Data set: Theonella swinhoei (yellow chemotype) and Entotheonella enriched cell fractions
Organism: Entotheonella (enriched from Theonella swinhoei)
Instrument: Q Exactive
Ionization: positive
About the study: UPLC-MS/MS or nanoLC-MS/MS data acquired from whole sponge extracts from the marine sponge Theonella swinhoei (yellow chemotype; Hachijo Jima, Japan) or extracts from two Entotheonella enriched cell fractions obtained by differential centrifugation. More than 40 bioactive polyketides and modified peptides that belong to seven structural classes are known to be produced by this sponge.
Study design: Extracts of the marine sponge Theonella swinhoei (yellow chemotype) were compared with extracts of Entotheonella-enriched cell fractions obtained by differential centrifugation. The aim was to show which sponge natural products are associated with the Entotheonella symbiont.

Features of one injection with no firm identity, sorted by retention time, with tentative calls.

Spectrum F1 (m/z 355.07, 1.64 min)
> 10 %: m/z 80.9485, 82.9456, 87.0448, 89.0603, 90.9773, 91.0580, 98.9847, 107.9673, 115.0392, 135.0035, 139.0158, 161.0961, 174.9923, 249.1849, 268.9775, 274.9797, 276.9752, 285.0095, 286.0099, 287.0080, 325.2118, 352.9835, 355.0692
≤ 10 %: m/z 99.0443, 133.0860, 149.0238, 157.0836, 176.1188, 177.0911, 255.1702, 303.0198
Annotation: Reads as siloxane background ion. This scan alone may not settle the call. (p = 0.93)

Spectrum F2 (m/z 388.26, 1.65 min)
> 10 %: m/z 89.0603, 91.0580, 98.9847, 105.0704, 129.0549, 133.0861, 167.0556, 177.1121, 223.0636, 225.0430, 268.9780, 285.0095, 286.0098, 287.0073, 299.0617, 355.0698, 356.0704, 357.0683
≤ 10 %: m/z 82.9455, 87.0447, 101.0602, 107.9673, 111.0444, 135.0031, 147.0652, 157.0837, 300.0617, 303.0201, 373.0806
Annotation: Small ions: 129.0549 C6H9O3+, 111.0444 C6H7O2+, 105.0704 C8H9+, 89.0603 C4H9O2+, 87.0447 C4H7O2+. Commonly read as 89.0603 (polyethylene glycol unit), though other structures fit.

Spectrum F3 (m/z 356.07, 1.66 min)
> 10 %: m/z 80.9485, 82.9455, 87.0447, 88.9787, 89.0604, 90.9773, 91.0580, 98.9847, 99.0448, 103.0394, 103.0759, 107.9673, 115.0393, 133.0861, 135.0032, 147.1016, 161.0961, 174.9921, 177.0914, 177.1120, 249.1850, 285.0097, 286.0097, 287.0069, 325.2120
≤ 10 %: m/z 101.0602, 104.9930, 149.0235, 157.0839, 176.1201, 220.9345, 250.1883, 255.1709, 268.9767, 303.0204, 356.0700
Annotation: Small ions: 115.0393 C5H7O3+, 103.0759 C5H11O2+, 103.0394 C4H7O3+, 101.0602 C5H9O2+, 99.0448 C5H7O2+, 89.0604 C4H9O2+, 87.0447 C4H7O2+. Commonly read as 89.0604 (polyethylene glycol unit), though other structures fit.

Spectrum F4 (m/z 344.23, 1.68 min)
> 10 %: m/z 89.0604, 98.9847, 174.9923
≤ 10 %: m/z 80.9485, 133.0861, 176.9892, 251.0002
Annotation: Small ions: 89.0604 C4H9O2+.

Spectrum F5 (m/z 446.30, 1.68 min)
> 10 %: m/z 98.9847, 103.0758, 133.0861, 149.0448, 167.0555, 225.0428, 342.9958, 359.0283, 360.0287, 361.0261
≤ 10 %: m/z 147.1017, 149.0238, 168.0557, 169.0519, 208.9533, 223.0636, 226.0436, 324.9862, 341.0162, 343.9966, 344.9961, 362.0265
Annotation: Reads as siloxane background ion. (p = 0.95)

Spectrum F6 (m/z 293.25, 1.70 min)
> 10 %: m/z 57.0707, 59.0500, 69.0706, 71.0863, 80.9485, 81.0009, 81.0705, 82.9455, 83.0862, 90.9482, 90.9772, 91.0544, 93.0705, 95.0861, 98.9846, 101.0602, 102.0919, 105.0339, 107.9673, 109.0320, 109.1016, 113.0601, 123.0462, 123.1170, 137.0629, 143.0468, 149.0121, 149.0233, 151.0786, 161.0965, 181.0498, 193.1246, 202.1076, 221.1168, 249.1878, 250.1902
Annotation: Small ions: 95.0861 C7H11+, 93.0705 C7H9+, 91.0544 C7H7+, 83.0862 C6H11+, 81.0705 C6H9+, 71.0863 C5H11+, 69.0706 C5H9+, 59.0500 C3H7O+, 57.0707 C4H9+.

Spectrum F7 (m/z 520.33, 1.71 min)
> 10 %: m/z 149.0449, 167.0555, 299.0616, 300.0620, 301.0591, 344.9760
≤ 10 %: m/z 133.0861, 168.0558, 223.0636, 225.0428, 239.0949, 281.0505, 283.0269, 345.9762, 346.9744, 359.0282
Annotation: Reads as siloxane background ion. (p = 0.95)

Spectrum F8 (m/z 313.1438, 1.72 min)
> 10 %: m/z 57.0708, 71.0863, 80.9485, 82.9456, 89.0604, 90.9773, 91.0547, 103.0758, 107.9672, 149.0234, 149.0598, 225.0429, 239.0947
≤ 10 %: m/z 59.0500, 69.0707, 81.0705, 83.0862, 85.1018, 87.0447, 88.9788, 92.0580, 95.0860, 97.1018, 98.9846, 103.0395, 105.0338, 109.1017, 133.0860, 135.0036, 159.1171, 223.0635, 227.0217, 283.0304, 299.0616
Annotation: Small ions: 109.1017 C8H13+, 103.0758 C5H11O2+, 95.0860 C7H11+, 91.0547 C7H7+, 89.0604 C4H9O2+, 85.1018 C6H13+, 83.0862 C6H11+, 81.0705 C6H9+, 71.0863 C5H11+, 69.0707 C5H9+, 59.0500 C3H7O+. Commonly read as 91.0547 (benzyl or tropylium), 89.0604 (polyethylene glycol unit), though other structures fit.

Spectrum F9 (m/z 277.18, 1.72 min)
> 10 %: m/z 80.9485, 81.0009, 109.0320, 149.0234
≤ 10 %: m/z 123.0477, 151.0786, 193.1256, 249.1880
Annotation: Unassigned.

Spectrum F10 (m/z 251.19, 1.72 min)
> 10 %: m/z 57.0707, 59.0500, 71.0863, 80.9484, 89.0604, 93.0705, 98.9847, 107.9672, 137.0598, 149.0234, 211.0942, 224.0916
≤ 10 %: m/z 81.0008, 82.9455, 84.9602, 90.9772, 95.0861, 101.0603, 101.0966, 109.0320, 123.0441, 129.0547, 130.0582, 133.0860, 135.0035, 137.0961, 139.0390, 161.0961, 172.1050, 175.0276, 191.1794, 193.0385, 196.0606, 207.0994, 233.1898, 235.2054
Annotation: Small ions: 101.0966 C6H13O+, 71.0863 C5H11+, 59.0500 C3H7O+.

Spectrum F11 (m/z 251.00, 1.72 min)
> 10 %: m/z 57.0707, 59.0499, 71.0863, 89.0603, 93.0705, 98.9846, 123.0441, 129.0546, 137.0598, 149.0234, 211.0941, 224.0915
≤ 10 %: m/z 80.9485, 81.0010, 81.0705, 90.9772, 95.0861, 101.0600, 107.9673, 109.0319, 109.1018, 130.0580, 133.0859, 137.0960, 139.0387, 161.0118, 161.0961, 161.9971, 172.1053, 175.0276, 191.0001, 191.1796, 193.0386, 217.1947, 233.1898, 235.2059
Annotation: Unknown.

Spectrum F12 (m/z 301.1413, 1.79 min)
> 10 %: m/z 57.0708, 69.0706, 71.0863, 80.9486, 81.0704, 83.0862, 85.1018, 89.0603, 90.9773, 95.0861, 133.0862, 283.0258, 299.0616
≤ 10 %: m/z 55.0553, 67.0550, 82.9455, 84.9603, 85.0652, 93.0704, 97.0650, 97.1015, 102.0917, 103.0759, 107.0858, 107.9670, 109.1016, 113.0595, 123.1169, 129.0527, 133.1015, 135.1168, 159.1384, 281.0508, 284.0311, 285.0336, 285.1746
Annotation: Small ions: 159.1384 C9H19O2+, 135.1168 C10H15+, 123.1169 C9H15+, 109.1016 C8H13+, 107.0858 C8H11+, 103.0759 C5H11O2+, 102.0917 C5H12NO+, 97.1015 C7H13+, 95.0861 C7H11+, 93.0704 C7H9+, 89.0603 C4H9O2+, 85.1018 C6H13+, 85.0652 C5H9O+, 83.0862 C6H11+, 81.0704 C6H9+, 71.0863 C5H11+, 69.0706 C5H9+, 67.0550 C5H7+. Commonly read as 89.0603 (polyethylene glycol unit), though other structures fit.

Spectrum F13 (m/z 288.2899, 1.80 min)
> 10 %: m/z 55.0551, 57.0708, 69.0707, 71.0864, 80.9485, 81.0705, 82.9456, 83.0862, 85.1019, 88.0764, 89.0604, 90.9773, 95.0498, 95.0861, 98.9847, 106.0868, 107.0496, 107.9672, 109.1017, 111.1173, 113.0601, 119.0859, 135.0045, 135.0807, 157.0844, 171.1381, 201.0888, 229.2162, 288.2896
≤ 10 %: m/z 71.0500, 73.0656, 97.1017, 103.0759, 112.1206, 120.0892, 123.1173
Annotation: Small ions: 106.0868 C4H12NO2+, 103.0759 C5H11O2+, 89.0604 C4H9O2+, 88.0764 C4H10NO+, 85.1019 C6H13+, 83.0862 C6H11+, 81.0705 C6H9+, 73.0656 C4H9O+, 71.0864 C5H11+, 71.0500 C4H7O+, 69.0707 C5H9+. Commonly read as 89.0604 (polyethylene glycol unit), though other structures fit.

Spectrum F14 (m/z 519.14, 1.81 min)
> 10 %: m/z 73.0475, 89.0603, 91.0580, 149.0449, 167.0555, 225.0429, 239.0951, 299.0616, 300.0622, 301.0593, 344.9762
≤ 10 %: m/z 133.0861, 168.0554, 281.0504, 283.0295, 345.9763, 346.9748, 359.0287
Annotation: Reads as siloxane background ion. (p = 0.95)

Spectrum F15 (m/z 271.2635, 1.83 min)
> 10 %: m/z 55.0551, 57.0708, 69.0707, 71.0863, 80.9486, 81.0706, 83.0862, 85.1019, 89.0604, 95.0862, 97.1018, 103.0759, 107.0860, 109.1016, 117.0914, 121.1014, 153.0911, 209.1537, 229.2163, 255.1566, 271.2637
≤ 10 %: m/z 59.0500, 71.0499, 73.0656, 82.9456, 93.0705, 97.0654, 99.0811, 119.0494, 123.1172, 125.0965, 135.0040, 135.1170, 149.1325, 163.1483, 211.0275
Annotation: Small ions: 117.0914 C6H13O2+, 103.0759 C5H11O2+, 99.0811 C6H11O+, 97.1018 C7H13+, 89.0604 C4H9O2+, 85.1019 C6H13+, 83.0862 C6H11+, 73.0656 C4H9O+, 71.0863 C5H11+, 71.0499 C4H7O+, 69.0707 C5H9+, 59.0500 C3H7O+. Commonly read as 89.0604 (polyethylene glycol unit), though other structures fit.
